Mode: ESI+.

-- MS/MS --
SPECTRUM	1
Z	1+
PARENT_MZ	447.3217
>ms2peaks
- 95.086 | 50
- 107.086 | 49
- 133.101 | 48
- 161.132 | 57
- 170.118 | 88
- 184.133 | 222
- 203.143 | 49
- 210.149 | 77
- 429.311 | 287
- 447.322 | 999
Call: The ion is C26H43N2O4+. RT 458 s.

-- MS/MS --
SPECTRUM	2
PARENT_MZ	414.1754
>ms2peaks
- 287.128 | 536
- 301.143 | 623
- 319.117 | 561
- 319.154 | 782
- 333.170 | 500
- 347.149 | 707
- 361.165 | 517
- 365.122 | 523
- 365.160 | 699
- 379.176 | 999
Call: Likely formula C19H24O9 ([M+NH4]+, ion C19H28NO9+). RT 411 s.

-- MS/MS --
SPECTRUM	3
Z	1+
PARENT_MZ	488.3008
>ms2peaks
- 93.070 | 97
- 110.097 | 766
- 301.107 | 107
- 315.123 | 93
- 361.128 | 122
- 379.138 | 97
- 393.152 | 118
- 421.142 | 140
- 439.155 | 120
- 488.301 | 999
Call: Ion formula probably C28H42NO6+. RT 438 s.

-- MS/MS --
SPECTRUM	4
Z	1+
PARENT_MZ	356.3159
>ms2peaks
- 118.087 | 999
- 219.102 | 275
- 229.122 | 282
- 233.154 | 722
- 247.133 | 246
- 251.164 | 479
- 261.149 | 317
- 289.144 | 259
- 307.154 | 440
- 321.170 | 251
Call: Likely formula C21H41NO3 ([M+H]+, ion C21H42NO3+). Some main peaks are unassigned, so the spectrum may be mixed. RT 549 s.

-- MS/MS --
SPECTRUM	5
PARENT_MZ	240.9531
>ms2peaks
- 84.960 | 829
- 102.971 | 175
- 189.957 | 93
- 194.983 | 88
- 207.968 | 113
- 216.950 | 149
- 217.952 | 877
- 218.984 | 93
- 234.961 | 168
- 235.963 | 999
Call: Reads as inorganic or metal-containing ion. RT 33 s.

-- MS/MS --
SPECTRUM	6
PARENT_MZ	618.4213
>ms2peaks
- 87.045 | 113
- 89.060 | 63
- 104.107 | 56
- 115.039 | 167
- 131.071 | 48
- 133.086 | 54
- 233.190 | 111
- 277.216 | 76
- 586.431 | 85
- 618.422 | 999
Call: Low-mass fragments fit 115.039 C5H7O3+, 89.060 C4H9O2+, 87.045 C4H7O2+. Commonly read as 89.060 (polyethylene glycol unit), though other structures fit. No confident formula. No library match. RT 649 s.

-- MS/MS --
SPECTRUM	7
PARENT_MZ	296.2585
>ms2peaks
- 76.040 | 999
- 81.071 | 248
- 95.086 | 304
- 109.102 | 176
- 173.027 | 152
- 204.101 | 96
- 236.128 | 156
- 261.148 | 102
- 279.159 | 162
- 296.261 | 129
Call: Low-mass fragments fit 95.086 C7H11+, 81.071 C6H9+, 76.040 C2H6NO2+. Formula candidates: C18H34NO2+, score 0.66. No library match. RT 439 s.

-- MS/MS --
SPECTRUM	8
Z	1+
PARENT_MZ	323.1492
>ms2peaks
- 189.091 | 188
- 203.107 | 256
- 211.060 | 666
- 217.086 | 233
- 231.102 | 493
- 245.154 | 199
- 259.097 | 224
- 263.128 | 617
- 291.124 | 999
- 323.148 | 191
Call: Losses from the precursor: CH4O to 291.124, C2H4O2 to 263.128. Likely formula C17H22O6 ([M+H]+, ion C17H23O6+). RT 542 s.

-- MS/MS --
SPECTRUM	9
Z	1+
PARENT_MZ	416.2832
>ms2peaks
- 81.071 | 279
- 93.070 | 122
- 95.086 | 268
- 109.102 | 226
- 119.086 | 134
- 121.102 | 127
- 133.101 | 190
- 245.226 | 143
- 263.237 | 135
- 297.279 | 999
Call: Likely formula C22H41NO4S ([M+H]+, ion C22H42NO4S+). RT 628 s.

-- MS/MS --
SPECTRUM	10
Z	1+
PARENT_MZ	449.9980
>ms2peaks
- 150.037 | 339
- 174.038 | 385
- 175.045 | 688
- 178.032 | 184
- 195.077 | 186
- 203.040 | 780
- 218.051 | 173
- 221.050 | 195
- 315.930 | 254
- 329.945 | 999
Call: No confident formula. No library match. RT 78 s.

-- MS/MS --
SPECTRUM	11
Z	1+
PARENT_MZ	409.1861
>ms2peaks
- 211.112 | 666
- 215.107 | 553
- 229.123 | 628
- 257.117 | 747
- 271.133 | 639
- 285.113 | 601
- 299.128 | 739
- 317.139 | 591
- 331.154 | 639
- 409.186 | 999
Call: Losses from the precursor: C6H12O6 to 229.123. Likely formula C21H28O8 ([M+H]+, ion C21H29O8+). RT 524 s.

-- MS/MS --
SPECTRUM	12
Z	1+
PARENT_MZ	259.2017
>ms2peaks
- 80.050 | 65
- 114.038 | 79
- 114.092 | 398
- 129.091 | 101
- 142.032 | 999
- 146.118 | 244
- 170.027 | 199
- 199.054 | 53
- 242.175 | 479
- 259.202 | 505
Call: Losses from the precursor: NH3 to 242.175. Likely formula C13H26N2O3 ([M+H]+, ion C13H27N2O3+). RT 209 s.
Ranked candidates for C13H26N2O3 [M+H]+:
- 0.12 methyl 6-(6-aminohexanoylamino)hexanoate, COC(=O)CCCCCNC(=O)CCCCCN (in silico)
- 0.88 none of these

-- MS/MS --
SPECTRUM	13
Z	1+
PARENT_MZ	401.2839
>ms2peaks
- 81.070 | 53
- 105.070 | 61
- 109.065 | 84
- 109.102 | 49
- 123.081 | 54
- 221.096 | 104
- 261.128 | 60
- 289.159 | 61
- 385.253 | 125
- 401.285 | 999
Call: Low-mass fragments fit 123.081 C8H11O+, 109.065 C7H9O+, 105.070 C8H9+. Formula candidates: C29H37O+, score 0.80; C21H41N2O3S+, score 0.11. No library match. RT 729 s.

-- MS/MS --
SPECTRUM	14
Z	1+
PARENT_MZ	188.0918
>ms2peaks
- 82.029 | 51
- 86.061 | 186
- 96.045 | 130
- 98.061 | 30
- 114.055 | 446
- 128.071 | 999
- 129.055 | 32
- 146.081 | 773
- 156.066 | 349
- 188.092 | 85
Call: Losses from the precursor: CH4O to 156.066, C2H2O to 146.081, C2H4O2 to 128.071. Likely formula C8H13NO4 ([M+H]+, ion C8H14NO4+). RT 162 s.
Ranked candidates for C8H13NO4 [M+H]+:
- 0.09 methyl (2S,4R)-1-acetyl-4-hydroxypyrrolidine-2-carboxylate, COC(=O)C1CC(O)CN1C(C)=O
- 0.06 methyl (Z)-2-acetamido-4-methoxybut-2-enoate, COCC=C(NC(C)=O)C(=O)OC
- 0.85 none of these

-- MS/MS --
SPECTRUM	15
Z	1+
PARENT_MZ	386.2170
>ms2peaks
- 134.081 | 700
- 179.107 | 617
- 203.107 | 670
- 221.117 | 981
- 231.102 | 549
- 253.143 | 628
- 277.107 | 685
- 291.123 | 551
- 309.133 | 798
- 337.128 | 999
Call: Ion formula probably C19H32NO7+. RT 480 s.

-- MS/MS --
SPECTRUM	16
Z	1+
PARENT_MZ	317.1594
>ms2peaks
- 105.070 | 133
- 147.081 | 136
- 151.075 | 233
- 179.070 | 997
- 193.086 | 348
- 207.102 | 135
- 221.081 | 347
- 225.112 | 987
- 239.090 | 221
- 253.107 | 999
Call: Likely formula C15H24O7 ([M+H]+, ion C15H25O7+). RT 433 s.

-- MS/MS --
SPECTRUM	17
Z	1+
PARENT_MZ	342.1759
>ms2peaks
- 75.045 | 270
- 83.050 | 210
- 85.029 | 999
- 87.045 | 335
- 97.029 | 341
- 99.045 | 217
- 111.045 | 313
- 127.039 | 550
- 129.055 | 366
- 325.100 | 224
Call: Likely formula C13H24O9 ([M+NH4]+, ion C13H28NO9+). RT 63 s.

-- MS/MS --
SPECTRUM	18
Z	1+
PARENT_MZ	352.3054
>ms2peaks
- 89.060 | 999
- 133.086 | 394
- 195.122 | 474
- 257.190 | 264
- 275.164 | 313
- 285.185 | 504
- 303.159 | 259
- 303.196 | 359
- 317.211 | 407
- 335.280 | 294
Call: Losses from the precursor: NH3 to 335.280. Likely formula C18H38O5 ([M+NH4]+, ion C18H42NO5+). Class: Organooxygen compounds. RT 622 s.
Ranked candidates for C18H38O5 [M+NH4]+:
- 0.19 2-[2-[2-(2-decoxyethoxy)ethoxy]ethoxy]ethanol, CCCCCCCCCCOCCOCCOCCOCCO
- 0.81 none of these

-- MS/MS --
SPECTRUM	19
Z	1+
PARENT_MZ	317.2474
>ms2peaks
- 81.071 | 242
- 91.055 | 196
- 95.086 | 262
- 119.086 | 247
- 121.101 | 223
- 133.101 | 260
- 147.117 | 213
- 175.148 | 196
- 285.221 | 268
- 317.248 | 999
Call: Losses from the precursor: CH4O to 285.221. The ion is C21H33O2+. RT 676 s.

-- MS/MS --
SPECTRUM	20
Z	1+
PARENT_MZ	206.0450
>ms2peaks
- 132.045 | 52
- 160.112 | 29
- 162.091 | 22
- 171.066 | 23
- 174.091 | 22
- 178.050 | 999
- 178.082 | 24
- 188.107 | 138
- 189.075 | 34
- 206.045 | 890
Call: Losses from the precursor: CO to 178.050. Formula candidates: C10H8NO4+, score 0.91. If right, neutral C10H7NO4, [M+H]+. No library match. RT 159 s.

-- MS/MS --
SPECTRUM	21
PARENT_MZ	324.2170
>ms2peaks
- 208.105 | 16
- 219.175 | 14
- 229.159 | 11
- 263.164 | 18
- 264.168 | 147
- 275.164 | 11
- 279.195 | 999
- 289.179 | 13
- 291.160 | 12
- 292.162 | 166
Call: Losses from the precursor: CH3NO to 279.195. The ion is C18H30NO4+. RT 609 s.

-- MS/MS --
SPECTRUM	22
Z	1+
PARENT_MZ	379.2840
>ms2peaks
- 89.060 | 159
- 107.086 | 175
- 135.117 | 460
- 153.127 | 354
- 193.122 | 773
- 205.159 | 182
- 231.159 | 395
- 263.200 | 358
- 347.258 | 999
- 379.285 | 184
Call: Losses from the precursor: CH4O to 347.258. The ion is C23H39O4+. RT 691 s.

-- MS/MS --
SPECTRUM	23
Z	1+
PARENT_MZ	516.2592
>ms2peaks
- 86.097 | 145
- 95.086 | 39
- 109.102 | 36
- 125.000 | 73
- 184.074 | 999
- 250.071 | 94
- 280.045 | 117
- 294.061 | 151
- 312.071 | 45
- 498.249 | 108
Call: Losses from the precursor: H2O to 498.249. Low-mass fragments fit 86.097 C5H12N+. No confident formula. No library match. RT 639 s.

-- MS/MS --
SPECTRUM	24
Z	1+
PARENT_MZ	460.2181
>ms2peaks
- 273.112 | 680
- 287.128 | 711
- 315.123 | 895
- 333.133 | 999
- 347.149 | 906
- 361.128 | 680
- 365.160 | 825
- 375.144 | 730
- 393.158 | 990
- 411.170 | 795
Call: Likely formula C21H30O10 ([M+NH4]+, ion C21H34NO10+). RT 401 s.

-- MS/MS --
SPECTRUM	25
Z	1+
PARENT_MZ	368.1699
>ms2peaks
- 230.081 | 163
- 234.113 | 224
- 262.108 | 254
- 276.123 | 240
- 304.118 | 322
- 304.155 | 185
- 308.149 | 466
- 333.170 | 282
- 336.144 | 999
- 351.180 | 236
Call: Losses from the precursor: CH4O to 336.144, C2H4O2 to 308.149, CH2O2 + H2O to 304.155. Likely formula C18H25NO7 ([M+H]+, ion C18H26NO7+). RT 451 s.

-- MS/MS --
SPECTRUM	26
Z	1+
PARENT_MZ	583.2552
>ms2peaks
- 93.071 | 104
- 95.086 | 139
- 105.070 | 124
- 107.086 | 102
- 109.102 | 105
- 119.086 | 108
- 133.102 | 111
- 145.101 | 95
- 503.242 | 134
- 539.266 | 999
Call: Low-mass fragments fit 133.102 C10H13+, 105.070 C8H9+, 95.086 C7H11+. Formula candidates: C33H35N4O6+, score 0.11. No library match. RT 630 s.

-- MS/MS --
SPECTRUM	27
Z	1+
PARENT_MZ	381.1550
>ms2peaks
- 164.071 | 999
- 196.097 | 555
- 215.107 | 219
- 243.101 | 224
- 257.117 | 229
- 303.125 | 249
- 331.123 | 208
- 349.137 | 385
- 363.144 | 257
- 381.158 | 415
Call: Likely formula C19H24O8 ([M+H]+, ion C19H25O8+). RT 325 s.

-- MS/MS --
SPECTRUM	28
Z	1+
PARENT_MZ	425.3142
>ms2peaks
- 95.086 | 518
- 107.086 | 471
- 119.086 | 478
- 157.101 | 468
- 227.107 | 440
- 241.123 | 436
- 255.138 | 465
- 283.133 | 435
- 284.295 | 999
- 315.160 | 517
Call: Likely formula C20H45N2O5P ([M+H]+, ion C20H46N2O5P+). A better scan would help confirm this. RT 556 s.

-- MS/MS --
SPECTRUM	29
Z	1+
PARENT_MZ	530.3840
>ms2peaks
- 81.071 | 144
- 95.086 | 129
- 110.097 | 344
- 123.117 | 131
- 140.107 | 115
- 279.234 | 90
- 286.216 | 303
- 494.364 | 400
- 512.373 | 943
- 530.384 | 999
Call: Losses from the precursor: 2 H2O to 494.364. Likely formula C32H51NO5 ([M+H]+, ion C32H52NO5+). RT 690 s.

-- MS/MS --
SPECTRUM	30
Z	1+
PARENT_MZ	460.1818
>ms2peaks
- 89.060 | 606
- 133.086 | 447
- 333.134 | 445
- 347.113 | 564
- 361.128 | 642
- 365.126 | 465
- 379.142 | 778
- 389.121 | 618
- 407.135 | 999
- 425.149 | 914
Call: The ion is C20H30NO11+. RT 225 s.

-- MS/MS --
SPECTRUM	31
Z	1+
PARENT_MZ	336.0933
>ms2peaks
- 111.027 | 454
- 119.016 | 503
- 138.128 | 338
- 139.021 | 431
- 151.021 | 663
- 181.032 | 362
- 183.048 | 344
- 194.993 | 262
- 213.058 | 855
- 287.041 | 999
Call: Ion formula probably C13H22NO5S2+. RT 536 s.

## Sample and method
Source given for the study: environmental samples
Acquired on: Q Exactive
Preparation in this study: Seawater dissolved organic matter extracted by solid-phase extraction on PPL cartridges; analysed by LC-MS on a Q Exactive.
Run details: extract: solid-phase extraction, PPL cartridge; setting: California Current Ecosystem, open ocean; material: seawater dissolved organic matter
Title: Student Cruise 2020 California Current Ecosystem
Keywords: DOM, Ocean, CCE
